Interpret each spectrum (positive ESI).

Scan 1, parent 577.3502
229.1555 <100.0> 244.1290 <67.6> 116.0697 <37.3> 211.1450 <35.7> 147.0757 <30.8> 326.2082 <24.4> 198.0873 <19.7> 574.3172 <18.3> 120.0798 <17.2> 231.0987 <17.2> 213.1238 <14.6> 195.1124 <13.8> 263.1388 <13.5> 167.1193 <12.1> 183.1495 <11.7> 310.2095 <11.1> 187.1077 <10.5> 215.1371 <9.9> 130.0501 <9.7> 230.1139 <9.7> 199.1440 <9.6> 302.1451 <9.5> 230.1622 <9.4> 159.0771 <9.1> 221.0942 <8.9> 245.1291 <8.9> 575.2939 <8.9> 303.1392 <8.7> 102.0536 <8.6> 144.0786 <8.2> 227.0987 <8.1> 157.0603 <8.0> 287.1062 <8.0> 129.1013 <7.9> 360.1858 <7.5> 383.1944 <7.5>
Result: By mass alone: 116.0697 C5H10NO2+, 102.0536 C4H8NO2+. No formula scored well. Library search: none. Retention time: 368 s.

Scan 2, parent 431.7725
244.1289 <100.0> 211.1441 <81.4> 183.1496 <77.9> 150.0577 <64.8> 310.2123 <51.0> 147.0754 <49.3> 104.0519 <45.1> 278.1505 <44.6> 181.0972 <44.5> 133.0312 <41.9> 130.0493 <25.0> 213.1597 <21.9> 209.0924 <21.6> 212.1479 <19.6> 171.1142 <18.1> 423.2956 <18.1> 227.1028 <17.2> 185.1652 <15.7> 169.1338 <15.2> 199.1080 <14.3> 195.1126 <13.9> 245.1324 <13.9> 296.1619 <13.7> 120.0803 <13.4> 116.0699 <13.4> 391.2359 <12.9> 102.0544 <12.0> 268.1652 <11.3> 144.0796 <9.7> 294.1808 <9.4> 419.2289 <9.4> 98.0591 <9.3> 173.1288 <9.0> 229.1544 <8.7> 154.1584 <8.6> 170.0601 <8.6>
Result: By mass alone: 154.1584 C10H20N+, 116.0699 C5H10NO2+, 102.0544 C4H8NO2+. No formula scored well. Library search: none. Retention time: 342 s.

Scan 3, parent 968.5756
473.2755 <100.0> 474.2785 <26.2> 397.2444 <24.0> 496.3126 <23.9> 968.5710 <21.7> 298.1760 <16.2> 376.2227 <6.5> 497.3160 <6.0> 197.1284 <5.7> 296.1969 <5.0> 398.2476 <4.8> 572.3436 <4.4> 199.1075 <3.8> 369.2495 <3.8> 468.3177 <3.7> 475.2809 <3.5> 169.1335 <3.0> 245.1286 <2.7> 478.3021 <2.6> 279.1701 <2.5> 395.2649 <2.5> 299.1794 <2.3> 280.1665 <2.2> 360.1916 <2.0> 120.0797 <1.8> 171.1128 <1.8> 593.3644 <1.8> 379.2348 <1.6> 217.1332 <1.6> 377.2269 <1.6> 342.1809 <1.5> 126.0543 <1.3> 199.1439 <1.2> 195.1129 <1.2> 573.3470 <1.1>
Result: [M+H]+ of C49H77N9O11; a weak lead is CC(C)CC(NC(=O)C(Cc1ccccc1)NC(=O)C1CCCN1C(=O)C1CCCN1C(=O)C(NC(=O)C(NC(=O)C(NC(=O)C1CCCN1C(=O)C(N)C(C)O)C(C)C)C(C)C)C(C)C)C(=O)O or something close to it. Likely class: Polypeptides. (p = 0.51). Retention time: 398 s.
Candidates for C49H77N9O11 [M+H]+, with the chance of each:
CC(C)CC(NC(=O)C(Cc1ccccc1)NC(=O)C1CCCN1C(=O)C1CCCN1C(=O)C(NC(=O)C(NC(=O)C(NC(=O)C1CCCN1C(=O)C(N)C(C)O)C(C)C)C(C)C)C(C)C)C(=O)O, p=0.38
not listed, p=0.62
Peak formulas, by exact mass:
m/z 197.1284 C10H17N2O2+
m/z 968.5710 C49H78N9O11+ precursor

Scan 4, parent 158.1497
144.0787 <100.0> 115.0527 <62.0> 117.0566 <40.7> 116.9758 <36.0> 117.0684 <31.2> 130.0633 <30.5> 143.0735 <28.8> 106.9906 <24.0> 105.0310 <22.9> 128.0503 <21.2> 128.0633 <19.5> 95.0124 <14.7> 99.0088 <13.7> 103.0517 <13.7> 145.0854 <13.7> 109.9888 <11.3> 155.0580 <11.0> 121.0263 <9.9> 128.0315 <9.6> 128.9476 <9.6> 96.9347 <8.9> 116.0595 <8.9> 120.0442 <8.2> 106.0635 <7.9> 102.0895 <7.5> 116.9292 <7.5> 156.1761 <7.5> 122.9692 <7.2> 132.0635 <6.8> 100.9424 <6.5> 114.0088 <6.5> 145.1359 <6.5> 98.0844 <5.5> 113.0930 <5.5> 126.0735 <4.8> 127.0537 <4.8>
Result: No formula scored well. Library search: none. Retention time: 378 s.

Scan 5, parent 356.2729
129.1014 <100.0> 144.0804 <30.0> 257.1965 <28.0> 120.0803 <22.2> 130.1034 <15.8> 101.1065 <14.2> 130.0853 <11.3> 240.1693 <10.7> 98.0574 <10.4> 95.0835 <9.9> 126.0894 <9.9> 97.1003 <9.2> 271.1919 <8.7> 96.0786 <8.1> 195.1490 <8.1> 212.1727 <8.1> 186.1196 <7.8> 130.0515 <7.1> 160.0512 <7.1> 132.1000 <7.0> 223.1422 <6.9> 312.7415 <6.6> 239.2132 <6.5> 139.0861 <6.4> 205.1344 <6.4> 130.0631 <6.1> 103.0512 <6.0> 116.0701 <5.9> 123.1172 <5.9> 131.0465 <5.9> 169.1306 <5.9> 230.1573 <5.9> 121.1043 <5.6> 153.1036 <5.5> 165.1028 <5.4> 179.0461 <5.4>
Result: By mass alone: 123.1172 C9H15+, 116.0701 C5H10NO2+, 101.1065 C5H13N2+, 97.1003 C7H13+. No formula scored well. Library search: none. Retention time: 368 s.

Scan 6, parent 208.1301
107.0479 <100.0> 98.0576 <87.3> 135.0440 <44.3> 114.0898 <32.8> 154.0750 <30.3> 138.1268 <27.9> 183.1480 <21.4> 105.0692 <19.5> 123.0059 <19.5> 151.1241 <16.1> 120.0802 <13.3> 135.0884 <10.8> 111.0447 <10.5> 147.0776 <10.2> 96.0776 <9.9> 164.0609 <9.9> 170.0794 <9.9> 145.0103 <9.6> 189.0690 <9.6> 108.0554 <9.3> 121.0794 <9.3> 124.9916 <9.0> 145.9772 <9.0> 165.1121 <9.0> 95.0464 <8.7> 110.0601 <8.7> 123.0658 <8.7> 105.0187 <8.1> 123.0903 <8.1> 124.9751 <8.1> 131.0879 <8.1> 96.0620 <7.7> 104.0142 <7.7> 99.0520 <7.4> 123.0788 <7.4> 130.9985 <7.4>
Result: Ranked ion formulas (unconfirmed): C12H18NO2+, score 0.33. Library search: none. Retention time: 379 s.

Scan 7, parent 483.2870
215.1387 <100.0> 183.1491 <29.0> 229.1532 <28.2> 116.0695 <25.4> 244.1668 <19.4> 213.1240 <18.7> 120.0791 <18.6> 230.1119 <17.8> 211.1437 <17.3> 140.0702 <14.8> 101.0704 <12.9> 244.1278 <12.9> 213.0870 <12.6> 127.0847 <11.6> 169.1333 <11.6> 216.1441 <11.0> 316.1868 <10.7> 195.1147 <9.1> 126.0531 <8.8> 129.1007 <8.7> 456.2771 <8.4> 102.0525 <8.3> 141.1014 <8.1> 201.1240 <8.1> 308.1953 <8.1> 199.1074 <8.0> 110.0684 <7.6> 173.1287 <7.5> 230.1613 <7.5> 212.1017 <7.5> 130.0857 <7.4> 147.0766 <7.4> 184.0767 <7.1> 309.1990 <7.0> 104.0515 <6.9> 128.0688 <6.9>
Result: By mass alone: 116.0695 C5H10NO2+, 102.0525 C4H8NO2+, 101.0704 C4H9N2O+. No formula scored well. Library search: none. Retention time: 325 s.

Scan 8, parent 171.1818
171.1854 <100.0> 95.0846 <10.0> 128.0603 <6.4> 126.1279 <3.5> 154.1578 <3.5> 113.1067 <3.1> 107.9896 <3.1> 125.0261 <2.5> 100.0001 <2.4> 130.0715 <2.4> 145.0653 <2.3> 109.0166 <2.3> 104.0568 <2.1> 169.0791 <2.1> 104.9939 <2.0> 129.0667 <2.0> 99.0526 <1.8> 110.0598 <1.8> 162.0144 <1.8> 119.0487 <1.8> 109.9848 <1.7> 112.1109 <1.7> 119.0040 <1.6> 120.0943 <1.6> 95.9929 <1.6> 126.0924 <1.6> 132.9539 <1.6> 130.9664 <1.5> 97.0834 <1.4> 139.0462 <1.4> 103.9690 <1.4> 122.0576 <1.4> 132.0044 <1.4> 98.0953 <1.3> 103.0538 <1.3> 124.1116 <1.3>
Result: No formula scored well. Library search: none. Retention time: 403 s.

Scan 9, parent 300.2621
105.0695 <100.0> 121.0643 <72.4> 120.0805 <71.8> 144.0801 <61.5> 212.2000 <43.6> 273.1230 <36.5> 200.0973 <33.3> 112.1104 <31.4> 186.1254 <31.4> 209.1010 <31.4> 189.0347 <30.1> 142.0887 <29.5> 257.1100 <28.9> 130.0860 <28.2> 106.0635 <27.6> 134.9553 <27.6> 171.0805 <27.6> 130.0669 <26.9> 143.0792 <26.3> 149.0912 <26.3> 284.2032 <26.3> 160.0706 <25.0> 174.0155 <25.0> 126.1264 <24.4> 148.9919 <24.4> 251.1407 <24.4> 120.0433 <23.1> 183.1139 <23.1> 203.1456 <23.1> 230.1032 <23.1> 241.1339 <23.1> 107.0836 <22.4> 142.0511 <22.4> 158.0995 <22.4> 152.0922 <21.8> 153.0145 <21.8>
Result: By mass alone: 126.1264 C8H16N+, 112.1104 C7H14N+. No formula scored well. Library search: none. Retention time: 364 s.

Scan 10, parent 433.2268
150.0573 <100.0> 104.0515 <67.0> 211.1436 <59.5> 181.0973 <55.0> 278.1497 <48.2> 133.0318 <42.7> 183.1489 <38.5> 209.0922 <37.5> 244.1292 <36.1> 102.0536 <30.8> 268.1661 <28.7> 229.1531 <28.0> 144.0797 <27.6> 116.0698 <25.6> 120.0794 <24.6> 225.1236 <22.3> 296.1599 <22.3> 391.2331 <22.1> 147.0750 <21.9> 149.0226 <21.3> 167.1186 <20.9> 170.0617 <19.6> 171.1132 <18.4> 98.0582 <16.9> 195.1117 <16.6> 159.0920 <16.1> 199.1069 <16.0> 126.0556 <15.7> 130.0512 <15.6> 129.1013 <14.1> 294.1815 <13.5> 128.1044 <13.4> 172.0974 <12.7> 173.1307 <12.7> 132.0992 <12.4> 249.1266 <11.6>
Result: By mass alone: 116.0698 C5H10NO2+, 102.0536 C4H8NO2+. No formula scored well. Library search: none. Retention time: 348 s.

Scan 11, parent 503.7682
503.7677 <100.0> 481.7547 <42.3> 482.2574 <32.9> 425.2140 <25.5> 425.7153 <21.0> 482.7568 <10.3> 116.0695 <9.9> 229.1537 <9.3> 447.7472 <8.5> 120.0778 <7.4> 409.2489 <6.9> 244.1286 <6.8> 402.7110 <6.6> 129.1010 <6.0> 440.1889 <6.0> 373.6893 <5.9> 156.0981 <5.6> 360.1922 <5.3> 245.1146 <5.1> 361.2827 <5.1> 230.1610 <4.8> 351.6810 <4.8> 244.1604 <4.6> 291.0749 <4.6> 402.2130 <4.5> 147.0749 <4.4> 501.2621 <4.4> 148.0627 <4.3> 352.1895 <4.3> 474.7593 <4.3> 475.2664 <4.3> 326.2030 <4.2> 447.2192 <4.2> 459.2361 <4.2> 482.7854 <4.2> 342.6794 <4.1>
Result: By mass alone: 116.0695 C5H10NO2+. No formula scored well. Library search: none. Retention time: 401 s.

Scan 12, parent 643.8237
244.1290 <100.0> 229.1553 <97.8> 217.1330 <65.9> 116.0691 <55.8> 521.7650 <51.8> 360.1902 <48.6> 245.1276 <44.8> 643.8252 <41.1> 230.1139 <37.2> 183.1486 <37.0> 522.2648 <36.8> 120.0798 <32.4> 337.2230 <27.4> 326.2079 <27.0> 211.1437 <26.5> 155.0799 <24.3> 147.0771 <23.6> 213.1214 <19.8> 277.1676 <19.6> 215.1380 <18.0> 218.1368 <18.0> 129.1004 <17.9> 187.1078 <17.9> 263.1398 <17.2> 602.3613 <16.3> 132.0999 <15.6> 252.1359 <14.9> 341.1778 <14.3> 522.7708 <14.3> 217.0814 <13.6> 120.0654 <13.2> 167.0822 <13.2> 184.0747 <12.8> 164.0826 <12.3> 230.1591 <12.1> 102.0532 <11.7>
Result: By mass alone: 116.0691 C5H10NO2+, 102.0532 C4H8NO2+. No formula scored well. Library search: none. Retention time: 338 s.

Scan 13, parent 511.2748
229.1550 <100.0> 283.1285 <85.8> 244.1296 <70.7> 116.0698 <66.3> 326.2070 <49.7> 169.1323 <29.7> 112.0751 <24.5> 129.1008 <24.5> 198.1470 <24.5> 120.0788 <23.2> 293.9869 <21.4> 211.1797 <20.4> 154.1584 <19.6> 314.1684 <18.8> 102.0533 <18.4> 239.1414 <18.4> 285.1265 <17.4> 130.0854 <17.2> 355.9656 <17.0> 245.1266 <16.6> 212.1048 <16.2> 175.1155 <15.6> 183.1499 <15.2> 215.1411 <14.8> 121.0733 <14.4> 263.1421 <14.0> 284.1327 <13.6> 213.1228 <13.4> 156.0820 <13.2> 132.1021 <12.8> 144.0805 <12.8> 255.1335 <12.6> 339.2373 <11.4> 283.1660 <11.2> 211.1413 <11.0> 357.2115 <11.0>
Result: By mass alone: 154.1584 C10H20N+, 116.0698 C5H10NO2+, 102.0533 C4H8NO2+. No formula scored well. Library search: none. Retention time: 354 s.

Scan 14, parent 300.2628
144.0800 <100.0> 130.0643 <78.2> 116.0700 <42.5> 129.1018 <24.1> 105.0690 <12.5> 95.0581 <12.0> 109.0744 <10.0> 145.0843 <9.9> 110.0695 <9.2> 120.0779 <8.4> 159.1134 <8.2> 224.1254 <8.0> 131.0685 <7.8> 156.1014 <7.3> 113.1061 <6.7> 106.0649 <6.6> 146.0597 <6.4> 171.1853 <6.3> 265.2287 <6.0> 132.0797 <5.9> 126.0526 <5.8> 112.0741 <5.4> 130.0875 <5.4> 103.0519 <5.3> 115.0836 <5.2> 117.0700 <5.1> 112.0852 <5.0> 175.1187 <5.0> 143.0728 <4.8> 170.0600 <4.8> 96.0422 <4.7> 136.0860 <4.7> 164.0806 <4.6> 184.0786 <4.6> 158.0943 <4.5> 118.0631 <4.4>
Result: By mass alone: 171.1853 C10H23N2+, 116.0700 C5H10NO2+, 113.1061 C6H13N2+. Ranked ion formulas (unconfirmed): C16H34N3O2+, score 0.23. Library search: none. Retention time: 343 s.

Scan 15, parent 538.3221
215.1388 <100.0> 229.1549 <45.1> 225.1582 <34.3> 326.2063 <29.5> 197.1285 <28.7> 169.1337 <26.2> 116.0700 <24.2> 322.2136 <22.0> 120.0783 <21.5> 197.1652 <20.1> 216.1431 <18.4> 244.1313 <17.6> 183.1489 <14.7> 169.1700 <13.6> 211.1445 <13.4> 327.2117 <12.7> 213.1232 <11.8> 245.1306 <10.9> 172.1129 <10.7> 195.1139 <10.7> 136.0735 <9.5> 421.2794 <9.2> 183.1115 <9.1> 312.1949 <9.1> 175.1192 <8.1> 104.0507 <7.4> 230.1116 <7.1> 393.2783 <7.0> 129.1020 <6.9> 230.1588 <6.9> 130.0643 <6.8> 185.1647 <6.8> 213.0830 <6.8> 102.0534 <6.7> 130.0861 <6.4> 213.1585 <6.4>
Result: By mass alone: 169.1700 C10H21N2+, 116.0700 C5H10NO2+, 102.0534 C4H8NO2+. No formula scored well. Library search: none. Retention time: 352 s.

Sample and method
Organism: Photorhabdus or Xenorhabdus
Acquired on: impact
Study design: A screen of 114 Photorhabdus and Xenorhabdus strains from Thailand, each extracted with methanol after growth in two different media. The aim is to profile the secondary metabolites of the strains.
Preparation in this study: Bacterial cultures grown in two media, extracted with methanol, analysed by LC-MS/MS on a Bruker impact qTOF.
Material: bacterial culture extract
Method: Bruker impact qTOF LC-MS/MS
Extract: methanol
Title: PhotoXeno Thai screen
Accession: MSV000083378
